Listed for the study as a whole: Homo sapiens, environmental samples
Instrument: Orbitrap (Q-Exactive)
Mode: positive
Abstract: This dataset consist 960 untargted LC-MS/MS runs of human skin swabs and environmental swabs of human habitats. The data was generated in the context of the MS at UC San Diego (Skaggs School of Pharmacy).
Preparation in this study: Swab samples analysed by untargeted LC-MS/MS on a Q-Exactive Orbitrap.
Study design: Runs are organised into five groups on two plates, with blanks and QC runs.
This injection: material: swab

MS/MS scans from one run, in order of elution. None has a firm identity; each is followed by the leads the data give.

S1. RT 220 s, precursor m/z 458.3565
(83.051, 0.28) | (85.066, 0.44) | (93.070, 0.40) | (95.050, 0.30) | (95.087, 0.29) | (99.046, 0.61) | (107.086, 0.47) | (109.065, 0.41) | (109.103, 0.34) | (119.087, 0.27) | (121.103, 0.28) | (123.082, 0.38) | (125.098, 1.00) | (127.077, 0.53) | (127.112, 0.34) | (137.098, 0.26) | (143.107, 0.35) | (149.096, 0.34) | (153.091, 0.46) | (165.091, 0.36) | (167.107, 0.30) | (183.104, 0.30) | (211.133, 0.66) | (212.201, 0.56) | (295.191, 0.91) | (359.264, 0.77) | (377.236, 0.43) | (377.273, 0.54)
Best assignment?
Small ions: 109.065 C7H9O+, 107.086 C8H11+, 93.070 C7H9+. No formula scored well. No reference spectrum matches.

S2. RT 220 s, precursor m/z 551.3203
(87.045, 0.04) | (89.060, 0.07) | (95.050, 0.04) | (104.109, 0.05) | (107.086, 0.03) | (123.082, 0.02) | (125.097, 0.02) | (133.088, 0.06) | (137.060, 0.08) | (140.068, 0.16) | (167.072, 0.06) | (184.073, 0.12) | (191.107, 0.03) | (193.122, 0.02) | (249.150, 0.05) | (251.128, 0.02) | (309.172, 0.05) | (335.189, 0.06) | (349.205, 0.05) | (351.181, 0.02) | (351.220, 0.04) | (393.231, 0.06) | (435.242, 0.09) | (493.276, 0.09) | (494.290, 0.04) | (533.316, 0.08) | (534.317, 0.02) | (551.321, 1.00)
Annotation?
Small ions: 89.060 C4H9O2+. No formula scored well. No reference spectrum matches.

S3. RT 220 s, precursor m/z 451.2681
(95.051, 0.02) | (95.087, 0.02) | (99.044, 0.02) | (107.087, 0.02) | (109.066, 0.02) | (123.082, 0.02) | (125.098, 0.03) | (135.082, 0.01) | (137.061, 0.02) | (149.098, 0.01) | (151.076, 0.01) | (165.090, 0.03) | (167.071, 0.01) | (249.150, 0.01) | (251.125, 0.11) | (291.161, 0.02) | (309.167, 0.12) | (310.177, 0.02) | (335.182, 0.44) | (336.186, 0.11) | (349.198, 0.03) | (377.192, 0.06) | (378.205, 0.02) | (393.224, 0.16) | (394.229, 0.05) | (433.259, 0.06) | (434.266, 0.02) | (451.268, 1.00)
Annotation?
Mass differences fit H2O to 433.259. Small ions: 99.044 C5H7O2+. No formula scored well. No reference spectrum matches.

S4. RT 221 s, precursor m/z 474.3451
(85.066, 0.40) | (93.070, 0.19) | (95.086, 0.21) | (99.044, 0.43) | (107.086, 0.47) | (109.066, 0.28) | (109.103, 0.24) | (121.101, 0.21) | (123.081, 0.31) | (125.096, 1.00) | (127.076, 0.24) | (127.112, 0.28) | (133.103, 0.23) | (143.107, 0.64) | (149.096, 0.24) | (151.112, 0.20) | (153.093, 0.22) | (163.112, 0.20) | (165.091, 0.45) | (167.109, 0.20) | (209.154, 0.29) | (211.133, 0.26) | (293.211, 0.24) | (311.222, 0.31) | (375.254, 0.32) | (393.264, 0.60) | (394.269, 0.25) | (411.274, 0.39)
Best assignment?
Small ions: 143.107 C8H15O2+, 125.096 C8H13O+, 107.086 C8H11+. No formula scored well. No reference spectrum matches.

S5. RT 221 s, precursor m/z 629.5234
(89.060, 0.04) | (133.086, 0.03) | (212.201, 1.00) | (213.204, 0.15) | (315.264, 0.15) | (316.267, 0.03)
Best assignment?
Main product ions: 315.264 C17H35N2O3+, 212.201 C13H26NO+. Tentative composition C34H69N4O6+. Estimated probability 0.84.
Ranked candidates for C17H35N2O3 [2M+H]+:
carboxymethyl-[3-(decanoylamino)propyl]-dimethylazanium, CCCCCCCCCC(=O)NCCC[N+](C)(C)CC(=O)O: 30%
CCCCCCCCCC(=O)NCC(C)[N+](C)(C)CC(=O)O: 4%
something else: 66%

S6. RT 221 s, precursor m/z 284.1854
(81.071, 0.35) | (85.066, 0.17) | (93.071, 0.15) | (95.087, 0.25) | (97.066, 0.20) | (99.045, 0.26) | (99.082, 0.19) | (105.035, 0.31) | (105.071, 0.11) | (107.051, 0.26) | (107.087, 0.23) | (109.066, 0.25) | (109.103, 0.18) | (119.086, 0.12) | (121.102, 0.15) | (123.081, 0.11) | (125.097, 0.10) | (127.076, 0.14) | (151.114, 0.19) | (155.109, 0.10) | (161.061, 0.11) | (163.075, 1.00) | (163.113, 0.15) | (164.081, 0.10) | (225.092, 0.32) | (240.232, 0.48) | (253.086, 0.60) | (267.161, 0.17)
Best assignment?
The ion is C15H26NO4+. This scan alone may not settle the call.

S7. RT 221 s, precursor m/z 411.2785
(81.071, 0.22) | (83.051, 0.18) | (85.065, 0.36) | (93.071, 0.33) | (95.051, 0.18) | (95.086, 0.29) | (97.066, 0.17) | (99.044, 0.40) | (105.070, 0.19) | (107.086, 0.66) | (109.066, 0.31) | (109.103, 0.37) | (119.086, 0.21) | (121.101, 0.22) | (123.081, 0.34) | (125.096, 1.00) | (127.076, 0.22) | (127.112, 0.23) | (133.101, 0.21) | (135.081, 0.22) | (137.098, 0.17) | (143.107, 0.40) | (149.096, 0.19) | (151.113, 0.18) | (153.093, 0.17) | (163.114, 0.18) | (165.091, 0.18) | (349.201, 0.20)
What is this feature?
Small ions: 143.107 C8H15O2+, 125.096 C8H13O+, 107.086 C8H11+. No formula scored well. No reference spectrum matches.

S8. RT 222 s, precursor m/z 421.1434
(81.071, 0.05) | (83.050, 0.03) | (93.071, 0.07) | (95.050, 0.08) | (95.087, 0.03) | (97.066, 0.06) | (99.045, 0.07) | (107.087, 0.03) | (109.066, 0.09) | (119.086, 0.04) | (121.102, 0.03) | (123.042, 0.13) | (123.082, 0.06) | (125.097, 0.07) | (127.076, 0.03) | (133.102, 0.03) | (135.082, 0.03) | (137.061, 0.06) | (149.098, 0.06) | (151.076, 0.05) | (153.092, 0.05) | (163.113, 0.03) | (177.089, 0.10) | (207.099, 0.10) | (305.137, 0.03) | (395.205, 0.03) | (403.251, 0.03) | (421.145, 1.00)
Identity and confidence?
Small ions: 133.102 C10H13+, 125.097 C8H13O+, 119.086 C9H11+. No formula scored well. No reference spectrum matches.

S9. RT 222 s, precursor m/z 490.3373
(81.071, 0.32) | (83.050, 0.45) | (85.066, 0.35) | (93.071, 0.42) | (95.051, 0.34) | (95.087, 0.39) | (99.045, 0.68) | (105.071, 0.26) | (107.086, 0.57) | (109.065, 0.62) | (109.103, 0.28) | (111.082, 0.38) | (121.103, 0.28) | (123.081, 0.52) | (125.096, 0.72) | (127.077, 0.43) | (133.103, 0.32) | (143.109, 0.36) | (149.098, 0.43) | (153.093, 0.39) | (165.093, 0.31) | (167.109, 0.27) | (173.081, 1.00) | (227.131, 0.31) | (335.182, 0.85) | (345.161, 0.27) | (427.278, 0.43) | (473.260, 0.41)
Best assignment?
Fragments: 173.081 C8H13O4+, 125.096 C8H13O+, 109.065 C7H9O+, 99.045 C5H7O2+. Tentative composition C25H48NO8+.

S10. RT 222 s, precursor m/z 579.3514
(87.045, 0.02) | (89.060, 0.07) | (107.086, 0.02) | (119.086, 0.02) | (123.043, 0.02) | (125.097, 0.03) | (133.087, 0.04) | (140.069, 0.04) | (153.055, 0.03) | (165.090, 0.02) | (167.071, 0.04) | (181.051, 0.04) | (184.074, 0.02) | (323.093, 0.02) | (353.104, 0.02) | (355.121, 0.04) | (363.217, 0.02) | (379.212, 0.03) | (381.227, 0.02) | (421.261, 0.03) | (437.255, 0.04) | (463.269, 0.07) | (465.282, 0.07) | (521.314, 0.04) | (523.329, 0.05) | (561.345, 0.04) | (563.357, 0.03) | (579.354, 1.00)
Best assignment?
Tentative composition C32H51O9+. This scan alone may not settle the call. Estimated probability 0.70.

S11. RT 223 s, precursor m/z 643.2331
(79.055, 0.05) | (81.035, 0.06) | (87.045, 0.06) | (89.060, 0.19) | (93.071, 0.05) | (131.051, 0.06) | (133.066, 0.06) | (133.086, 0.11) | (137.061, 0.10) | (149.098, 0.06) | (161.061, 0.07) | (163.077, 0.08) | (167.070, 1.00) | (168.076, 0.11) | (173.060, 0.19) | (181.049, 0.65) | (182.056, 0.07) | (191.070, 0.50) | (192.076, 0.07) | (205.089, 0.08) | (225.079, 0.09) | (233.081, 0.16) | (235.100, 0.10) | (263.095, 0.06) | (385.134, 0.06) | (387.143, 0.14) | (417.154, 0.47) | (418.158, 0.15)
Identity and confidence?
Small ions: 133.086 C6H13O3+, 89.060 C4H9O2+. No formula scored well. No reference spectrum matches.

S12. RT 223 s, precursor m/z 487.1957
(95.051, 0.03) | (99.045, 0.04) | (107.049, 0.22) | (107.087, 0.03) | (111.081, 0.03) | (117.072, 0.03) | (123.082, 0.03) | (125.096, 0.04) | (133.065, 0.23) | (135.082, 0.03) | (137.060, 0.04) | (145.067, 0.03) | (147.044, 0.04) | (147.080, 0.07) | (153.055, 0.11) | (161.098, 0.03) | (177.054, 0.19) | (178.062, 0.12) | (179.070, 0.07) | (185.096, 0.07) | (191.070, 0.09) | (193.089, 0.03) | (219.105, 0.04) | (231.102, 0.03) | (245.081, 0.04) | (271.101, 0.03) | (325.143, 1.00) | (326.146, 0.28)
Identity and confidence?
Mass differences fit C6H10O5 to 325.143. Tentative composition C26H31O9+. This scan alone may not settle the call. Estimated probability 0.73.

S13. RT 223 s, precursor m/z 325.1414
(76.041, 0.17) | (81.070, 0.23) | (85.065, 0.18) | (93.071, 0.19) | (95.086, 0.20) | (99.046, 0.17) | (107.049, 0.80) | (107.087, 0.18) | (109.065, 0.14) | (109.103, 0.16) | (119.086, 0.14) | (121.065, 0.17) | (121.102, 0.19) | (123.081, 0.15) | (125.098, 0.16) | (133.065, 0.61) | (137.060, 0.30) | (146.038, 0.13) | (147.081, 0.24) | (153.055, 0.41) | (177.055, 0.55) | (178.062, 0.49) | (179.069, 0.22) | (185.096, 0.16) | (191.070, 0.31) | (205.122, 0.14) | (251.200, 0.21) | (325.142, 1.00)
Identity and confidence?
Small ions: 153.055 C8H9O3+, 107.049 C7H7O+, 81.070 C6H9+. No formula scored well. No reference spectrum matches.

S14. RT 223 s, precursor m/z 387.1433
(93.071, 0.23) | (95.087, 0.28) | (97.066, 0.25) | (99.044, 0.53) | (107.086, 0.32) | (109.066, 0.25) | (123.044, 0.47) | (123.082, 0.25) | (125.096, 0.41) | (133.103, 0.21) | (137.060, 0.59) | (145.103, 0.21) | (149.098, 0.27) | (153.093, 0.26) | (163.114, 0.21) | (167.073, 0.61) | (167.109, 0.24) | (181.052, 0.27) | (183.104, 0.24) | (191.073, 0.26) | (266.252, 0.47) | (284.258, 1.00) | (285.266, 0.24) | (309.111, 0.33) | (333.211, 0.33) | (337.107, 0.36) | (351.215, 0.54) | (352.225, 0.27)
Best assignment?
Small ions: 125.096 C8H13O+, 123.044 C7H7O2+, 99.044 C5H7O2+. No formula scored well. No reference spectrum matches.

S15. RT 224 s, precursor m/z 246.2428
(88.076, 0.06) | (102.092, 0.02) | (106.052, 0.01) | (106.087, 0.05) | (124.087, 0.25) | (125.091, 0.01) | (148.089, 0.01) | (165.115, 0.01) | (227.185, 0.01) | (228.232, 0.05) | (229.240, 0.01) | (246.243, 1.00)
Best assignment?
Mass differences fit H2O to 228.232. The ion is C14H32NO2+.

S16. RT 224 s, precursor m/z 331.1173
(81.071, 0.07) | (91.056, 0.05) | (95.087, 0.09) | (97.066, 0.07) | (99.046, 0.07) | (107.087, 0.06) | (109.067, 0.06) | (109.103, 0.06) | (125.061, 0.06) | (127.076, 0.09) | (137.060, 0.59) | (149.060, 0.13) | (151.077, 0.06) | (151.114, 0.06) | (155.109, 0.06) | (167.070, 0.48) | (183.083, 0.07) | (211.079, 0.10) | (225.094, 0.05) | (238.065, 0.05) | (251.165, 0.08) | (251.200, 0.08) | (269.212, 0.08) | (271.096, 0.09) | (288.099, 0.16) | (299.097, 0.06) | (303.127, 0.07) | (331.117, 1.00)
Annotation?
Mass differences fit C2H4O2 to 271.096. The ion is C18H19O6+. This scan alone may not settle the call. Estimated probability 0.91.

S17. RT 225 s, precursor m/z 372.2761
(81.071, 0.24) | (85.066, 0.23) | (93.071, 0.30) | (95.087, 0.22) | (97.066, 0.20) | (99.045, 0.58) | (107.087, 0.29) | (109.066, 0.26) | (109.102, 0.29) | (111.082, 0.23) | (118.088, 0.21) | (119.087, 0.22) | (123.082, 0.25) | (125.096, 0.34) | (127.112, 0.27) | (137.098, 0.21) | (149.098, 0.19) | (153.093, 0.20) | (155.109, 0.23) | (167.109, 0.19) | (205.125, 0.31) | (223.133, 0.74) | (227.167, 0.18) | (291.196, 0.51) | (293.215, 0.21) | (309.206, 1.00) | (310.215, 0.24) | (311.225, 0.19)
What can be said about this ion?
Tentative composition C20H38NO5+. This scan alone may not settle the call.

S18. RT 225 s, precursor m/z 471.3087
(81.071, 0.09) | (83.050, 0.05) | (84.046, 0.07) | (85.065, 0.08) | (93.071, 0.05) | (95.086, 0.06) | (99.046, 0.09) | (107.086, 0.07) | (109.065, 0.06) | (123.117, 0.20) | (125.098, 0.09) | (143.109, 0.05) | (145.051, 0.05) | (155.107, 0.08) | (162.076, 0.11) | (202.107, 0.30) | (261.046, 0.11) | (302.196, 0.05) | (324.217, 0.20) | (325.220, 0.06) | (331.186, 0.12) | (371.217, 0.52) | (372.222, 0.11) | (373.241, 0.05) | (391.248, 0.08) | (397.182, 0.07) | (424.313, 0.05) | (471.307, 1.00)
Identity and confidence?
Tentative composition C24H43N2O7+. This scan alone may not settle the call. Estimated probability 0.67.

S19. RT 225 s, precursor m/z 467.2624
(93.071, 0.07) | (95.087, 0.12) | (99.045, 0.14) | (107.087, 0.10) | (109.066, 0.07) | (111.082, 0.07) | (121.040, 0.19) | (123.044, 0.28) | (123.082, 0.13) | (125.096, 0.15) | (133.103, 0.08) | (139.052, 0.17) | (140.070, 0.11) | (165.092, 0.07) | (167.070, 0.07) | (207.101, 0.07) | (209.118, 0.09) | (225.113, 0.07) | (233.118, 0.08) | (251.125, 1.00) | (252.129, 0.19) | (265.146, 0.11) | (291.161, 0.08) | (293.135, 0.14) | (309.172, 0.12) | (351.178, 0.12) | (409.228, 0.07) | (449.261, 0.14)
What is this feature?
Tentative composition C25H39O8+. This scan alone may not settle the call.
